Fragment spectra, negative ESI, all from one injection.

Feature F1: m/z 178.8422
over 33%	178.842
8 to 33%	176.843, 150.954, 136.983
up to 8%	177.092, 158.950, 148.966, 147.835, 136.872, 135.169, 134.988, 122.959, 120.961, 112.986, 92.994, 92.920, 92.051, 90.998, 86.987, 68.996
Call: Reads as inorganic or metal-containing ion. Retention time: 6.5 min. CE 40.

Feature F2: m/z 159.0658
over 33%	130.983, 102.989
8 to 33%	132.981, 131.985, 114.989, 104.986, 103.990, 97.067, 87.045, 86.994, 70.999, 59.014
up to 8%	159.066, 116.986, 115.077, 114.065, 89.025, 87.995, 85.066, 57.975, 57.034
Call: Best ion formula, uncertain: C7H11O4-. This spectrum alone may not be enough to confirm it. Much of the strong signal is not assigned to this ion. The spectrum may be mixed. Retention time: 6.5 min. CE 40.

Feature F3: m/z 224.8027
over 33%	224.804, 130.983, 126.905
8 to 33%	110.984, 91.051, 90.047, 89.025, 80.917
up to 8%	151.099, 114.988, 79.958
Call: Reads as inorganic or metal-containing ion. Retention time: 6.6 min. CE 40.

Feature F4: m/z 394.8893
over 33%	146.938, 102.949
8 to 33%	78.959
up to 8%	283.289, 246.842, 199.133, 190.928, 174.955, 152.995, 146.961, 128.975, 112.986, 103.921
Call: Reads as inorganic or metal-containing ion. Retention time: 6.6 min. CE 40.

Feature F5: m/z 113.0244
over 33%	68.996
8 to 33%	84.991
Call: Best ion formula, uncertain: C5H5O3-. Much of the strong signal is not assigned to this ion. The spectrum may be mixed. Retention time: 6.6 min. CE 40.

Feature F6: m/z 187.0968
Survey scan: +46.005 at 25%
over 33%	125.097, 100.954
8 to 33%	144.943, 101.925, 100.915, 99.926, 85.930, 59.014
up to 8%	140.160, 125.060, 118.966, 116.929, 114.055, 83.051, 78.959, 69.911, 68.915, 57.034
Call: The ion is C9H15O4-. Much of the strong signal is not assigned to this ion. Retention time: 6.6 min. CE 40.

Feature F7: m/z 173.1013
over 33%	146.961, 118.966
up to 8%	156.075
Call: Reads as inorganic or metal-containing ion. Retention time: 6.6 min. CE 40.

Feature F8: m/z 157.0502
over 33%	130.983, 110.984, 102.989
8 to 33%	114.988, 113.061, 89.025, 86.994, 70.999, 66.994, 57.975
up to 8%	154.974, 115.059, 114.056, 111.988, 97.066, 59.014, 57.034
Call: Best ion formula, uncertain: C7H9O4-. Much of the strong signal is not assigned to this ion. The spectrum may be mixed. Retention time: 6.6 min. CE 40.

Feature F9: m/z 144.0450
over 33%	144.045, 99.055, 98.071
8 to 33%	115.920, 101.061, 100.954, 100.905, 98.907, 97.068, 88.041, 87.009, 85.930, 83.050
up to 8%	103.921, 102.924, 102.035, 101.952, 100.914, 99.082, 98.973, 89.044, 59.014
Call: Unassigned. The spectrum may be mixed. Retention time: 6.6 min. CE 40.

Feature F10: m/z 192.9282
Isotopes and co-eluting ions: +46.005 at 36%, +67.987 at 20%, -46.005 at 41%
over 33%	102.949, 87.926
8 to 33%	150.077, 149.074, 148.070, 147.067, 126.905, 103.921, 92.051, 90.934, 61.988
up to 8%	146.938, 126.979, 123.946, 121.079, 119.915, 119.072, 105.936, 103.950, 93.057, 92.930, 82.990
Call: Reads as inorganic or metal-containing ion. Retention time: 6.6 min. CE 40.

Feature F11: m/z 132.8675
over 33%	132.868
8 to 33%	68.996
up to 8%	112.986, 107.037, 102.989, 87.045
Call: Not annotated. Retention time: 6.6 min. CE 40.

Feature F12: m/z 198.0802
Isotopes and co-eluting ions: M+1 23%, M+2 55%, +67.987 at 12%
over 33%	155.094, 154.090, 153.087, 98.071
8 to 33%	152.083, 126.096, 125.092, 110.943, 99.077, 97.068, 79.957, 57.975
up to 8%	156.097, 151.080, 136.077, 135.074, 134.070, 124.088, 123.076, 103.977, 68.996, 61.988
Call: No confident match or formula. Retention time: 6.6 min. CE 40.

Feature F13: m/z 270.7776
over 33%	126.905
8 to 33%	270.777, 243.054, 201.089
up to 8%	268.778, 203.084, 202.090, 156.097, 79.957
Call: Reads as inorganic or metal-containing ion. Retention time: 6.7 min. CE 40.

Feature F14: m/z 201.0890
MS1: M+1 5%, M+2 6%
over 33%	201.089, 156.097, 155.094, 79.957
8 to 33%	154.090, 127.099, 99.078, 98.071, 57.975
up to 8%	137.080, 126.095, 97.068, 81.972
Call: No confident match or formula. Retention time: 6.7 min. CE 40.

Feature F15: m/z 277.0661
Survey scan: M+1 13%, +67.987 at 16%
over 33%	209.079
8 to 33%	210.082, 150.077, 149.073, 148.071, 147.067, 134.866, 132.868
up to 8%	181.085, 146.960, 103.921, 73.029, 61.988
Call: No annotation. Retention time: 6.7 min. CE 40.

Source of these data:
Organism: Caenorhabditis elegans
This injection: fraction: 4-4.5 min; treatment: heat shock; method: negative mode; fractionation: fraction 4-4.5 min
Data set: Heatshock response of C. elegans using IROA (II)
